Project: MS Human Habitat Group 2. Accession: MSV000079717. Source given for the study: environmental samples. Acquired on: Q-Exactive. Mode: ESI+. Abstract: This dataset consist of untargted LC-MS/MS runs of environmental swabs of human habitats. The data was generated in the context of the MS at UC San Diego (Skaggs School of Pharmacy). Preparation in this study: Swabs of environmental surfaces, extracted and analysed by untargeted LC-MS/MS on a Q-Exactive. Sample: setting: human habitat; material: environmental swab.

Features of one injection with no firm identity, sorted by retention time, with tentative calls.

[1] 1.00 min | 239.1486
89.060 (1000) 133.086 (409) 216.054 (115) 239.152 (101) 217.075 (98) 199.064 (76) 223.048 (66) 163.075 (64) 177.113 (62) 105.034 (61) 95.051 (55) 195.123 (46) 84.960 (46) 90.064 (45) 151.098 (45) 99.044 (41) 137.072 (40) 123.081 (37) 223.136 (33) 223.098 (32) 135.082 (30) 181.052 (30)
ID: [M+H]+ of C10H22O6; a weak lead is pentaethylene glycol, OCCOCCOCCOCCOCCO or something close to it.
Peaks: 89.060 C4H9O2+; 99.044 C5H7O2+; 105.034 C7H5O+; 177.113 C8H17O4+ (C2H6O2 lost); 195.123 C8H19O5+ (C2H4O lost)
Candidates for C10H22O6 [M+H]+, with the chance of each: pentaethylene glycol, OCCOCCOCCOCCOCCO, p=0.43; none of these, p=0.57

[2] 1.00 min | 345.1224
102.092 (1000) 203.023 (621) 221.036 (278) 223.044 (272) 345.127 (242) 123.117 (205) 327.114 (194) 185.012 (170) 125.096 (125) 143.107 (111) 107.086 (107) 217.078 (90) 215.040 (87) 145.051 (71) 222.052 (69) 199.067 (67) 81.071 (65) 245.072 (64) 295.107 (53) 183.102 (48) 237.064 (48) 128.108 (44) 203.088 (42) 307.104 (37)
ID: Reads as calcium adduct ion (CaC11H28NO6Cl+).

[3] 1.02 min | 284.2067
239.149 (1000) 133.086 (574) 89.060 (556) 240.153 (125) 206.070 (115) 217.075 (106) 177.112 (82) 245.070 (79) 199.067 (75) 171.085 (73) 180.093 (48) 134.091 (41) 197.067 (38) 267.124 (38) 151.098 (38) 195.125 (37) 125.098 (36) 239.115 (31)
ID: Ion C12H30NO6+, likely [M+NH4]+ of C12H26O6; structure open. This scan alone may not settle the call.
Peaks: 89.060 C4H9O2+; 239.149 C10H23O6+ (C2H7N lost)

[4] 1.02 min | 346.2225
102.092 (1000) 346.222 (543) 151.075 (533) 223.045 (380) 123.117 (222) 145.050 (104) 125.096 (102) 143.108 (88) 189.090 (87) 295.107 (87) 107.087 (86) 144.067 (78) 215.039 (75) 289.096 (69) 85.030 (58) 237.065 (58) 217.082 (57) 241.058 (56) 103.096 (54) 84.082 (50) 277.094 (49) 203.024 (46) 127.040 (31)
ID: Ion C17H32NO6+, likely [M+H]+ of C17H31NO6; structure open. This scan alone may not settle the call.
Peaks: 102.092 C5H12NO+; 123.117 C9H15+; 145.050 C6H9O4+; 151.075 C9H11O2+; 346.222 precursor
Candidates for C17H31NO6 [M+H]+, with the chance of each: CC1(C)CC(OC(=O)CCC(=O)OCCO)CC(C)(C)N1CCO (in silico), p=0.14; CC1(C)CC(OCCOC(=O)CCC(=O)O)CC(C)(C)N1CCO (in silico), p=0.05; none of these, p=0.81

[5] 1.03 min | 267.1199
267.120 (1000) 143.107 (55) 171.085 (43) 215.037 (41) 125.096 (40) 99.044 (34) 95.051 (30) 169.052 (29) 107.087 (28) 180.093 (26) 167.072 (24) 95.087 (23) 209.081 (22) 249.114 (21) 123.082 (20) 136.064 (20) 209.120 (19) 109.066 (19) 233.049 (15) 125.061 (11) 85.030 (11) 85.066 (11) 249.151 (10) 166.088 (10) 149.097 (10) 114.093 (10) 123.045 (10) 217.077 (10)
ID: Tentative composition C12H20NaO5+. This scan alone may not settle the call.

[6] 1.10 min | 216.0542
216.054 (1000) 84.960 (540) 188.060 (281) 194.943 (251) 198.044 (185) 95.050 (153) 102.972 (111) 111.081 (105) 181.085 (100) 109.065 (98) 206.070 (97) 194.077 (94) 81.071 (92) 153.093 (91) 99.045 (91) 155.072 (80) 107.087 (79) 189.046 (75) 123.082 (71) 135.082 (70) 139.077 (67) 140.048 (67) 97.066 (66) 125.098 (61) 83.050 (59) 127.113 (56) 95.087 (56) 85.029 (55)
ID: Neutral losses: H2O to 198.044, CO to 188.060. By mass alone: 111.081 C7H11O+, 109.065 C7H9O+, 95.050 C6H7O+.

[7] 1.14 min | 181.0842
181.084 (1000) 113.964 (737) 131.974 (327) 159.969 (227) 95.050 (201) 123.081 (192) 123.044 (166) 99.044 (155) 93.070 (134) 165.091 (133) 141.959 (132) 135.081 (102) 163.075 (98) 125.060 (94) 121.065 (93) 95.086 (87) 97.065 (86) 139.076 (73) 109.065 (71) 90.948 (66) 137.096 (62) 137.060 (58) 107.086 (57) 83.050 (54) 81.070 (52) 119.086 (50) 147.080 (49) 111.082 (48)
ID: Tentative composition C8H14NaO3+. Another ion of the same compound would help confirm this.

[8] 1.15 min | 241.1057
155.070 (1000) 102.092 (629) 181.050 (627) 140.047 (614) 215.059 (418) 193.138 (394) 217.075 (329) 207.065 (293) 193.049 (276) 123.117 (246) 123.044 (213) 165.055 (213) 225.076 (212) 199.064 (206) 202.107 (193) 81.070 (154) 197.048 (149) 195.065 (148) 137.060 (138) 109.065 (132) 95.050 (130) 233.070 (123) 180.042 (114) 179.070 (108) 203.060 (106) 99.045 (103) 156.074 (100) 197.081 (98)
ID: By mass alone: 155.070 C8H11O3+, 123.117 C9H15+, 123.044 C7H7O2+, 109.065 C7H9O+, 102.092 C5H12NO+, 95.050 C6H7O+, 81.070 C6H9+.

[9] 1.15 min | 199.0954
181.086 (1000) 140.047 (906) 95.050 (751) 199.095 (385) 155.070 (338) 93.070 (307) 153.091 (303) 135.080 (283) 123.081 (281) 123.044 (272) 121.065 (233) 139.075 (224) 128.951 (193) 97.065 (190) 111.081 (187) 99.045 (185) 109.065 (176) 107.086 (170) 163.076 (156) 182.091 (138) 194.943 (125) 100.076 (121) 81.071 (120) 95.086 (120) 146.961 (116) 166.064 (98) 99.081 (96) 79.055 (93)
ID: Ion C10H15O4+, likely [M+H]+ of C10H14O4; structure open. This scan alone may not settle the call.
Peaks: 79.055 C6H7+; 81.071 C6H9+; 93.070 C7H9+; 95.050 C6H7O+; 95.086 C7H11+; 97.065 C6H9O+; 99.045 C5H7O2+; 99.081 C6H11O+; 107.086 C8H11+ (C2H4O4 lost); 109.065 C7H9O+ (C3H6O3 lost); 111.081 C7H11O+ (C3H4O3 lost); 121.065 C8H9O+ (C2H6O3 lost); 123.044 C7H7O2+ (C3H8O2 lost); 139.075 C8H11O2+ (C2H4O2 lost); 140.047 C7H8O3+•; 153.091 C9H13O2+ (CH2O2 lost); 155.070 C8H11O3+ (C2H4O lost); 163.076 C10H11O2+ (2 H2O lost); 181.086 C10H13O3+ (H2O lost); 199.095 precursor

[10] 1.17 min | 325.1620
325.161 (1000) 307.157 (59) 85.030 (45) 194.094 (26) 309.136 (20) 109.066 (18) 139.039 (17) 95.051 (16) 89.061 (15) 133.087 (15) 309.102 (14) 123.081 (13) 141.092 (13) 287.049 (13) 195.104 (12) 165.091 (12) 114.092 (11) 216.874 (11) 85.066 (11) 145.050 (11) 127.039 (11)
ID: Tentative composition C15H26NaO6+. This spectrum alone may not be enough to confirm it.

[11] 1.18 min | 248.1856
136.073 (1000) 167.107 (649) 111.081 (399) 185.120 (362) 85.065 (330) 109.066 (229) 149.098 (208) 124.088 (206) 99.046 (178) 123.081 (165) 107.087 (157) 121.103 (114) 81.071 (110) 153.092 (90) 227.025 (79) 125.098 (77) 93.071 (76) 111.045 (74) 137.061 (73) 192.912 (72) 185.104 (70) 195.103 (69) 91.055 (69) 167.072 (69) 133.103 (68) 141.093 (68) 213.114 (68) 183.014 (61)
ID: Tentative composition C12H26NO4+.
Peaks: 81.071 C6H9+; 85.065 C5H9O+; 91.055 C7H7+; 107.087 C8H11+; 111.081 C7H11O+; 167.107 C10H15O2+ (C2H11NO2 lost)

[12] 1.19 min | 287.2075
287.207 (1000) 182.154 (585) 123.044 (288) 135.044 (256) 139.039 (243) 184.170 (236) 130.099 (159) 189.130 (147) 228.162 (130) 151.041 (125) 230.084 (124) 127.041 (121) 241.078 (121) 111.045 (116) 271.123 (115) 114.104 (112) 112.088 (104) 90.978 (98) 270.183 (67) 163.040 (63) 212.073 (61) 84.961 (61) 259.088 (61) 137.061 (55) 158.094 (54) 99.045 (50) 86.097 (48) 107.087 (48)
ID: No confident match or formula.

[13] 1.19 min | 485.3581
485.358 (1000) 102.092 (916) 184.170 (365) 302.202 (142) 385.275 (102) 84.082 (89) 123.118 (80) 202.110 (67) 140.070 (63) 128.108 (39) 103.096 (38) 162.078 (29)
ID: Likely CC1(C)CC(OC(=O)CCC(=O)OC2CC(C)(C)N(CCO)C(C)(C)C2)CC(C)(C)N1CCO (C26H48N2O6, [M+H]+).
Peaks: 102.092 C5H12NO+; 128.108 C7H14NO+; 184.170 C11H22NO+ (piece *C1CC(C)(C)N(CCO)C(C)(C)C1); 385.275 C25H37O3+; 485.358 precursor
Candidates for C26H48N2O6 [M+H]+, with the chance of each: CC1(C)CC(OC(=O)CCC(=O)OC2CC(C)(C)N(CCO)C(C)(C)C2)CC(C)(C)N1CCO, p=0.70; CCON1C(C)(C)CC(OC(=O)CCC(=O)OC2CC(C)(C)N(OCC)C(C)(C)C2)CC1(C)C, p=0.04; none of these, p=0.26

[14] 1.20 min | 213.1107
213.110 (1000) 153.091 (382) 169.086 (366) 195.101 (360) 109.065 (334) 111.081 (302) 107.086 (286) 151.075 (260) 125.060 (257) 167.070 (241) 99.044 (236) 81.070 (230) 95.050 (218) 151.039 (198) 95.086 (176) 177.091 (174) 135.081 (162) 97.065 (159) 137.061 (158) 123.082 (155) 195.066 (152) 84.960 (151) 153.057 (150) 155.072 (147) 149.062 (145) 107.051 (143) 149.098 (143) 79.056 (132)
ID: Tentative composition C9H18NaO4+. This spectrum alone may not be enough to confirm it.

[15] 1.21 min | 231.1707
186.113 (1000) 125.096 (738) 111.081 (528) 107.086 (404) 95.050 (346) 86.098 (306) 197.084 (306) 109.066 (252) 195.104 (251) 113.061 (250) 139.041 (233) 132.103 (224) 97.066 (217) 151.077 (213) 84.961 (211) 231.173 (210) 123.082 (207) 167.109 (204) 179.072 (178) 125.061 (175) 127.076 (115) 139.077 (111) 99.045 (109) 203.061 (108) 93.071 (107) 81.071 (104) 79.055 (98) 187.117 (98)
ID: Composition C11H23N2O3+; not identified further. This scan alone may not settle the call.

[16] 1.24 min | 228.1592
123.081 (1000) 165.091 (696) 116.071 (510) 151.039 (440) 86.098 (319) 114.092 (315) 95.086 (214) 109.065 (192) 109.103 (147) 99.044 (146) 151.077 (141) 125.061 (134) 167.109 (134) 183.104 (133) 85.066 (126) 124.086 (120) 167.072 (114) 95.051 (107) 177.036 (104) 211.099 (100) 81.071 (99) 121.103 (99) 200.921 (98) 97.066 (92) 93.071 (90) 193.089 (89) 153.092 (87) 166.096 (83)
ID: Ion C12H22NO3+, likely [M+H]+ of C12H21NO3; structure open. This scan alone may not settle the call.
Peaks: 95.086 C7H11+; 99.044 C5H7O2+; 109.065 C7H9O+; 114.092 C6H12NO+; 116.071 C5H10NO2+; 165.091 C10H13O2+ (C2H9NO lost)

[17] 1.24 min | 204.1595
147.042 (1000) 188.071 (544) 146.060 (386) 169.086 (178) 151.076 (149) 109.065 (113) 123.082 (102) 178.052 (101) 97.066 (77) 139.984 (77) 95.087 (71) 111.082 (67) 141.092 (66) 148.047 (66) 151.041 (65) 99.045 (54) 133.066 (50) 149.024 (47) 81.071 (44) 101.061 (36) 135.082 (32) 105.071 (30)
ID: Tentative composition C10H22NO3+. This spectrum alone may not be enough to confirm it. Some main peaks are unassigned, so the spectrum may be mixed.

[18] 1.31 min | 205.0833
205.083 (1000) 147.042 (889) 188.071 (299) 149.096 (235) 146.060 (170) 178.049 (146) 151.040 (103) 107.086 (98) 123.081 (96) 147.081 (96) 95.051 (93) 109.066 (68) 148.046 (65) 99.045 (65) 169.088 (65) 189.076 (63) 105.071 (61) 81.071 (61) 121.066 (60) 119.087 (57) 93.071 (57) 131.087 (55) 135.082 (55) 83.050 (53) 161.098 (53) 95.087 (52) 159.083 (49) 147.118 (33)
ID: Tentative composition C10H14NaO3+. This scan alone may not settle the call.
Peaks: 83.050 C5H7O+; 107.086 C8H11+ (C2H3NaO3 lost); 147.042 C7H8NaO2+ (C3H6O lost); 147.081 C10H11O+ (H3NaO2 lost); 205.083 precursor

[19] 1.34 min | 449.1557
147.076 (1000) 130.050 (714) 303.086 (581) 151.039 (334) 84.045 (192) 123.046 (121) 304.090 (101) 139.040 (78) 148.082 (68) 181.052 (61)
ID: Ion C21H25N2O9+, likely [M+H]+ of C21H24N2O9; structure open.
Peaks: 84.045 C4H6NO+; 130.050 C5H8NO3+; 147.076 C5H11N2O3+; 151.039 C8H7O3+; 303.086 C16H15O6+
Candidates for C21H24N2O9 [M+H]+, with the chance of each: NC(=O)CCC(NCc1c(O)cc(O)c2c1OC(c1ccc(O)c(O)c1)C(O)C2)C(=O)O (in silico), p=0.15; none of these, p=0.85
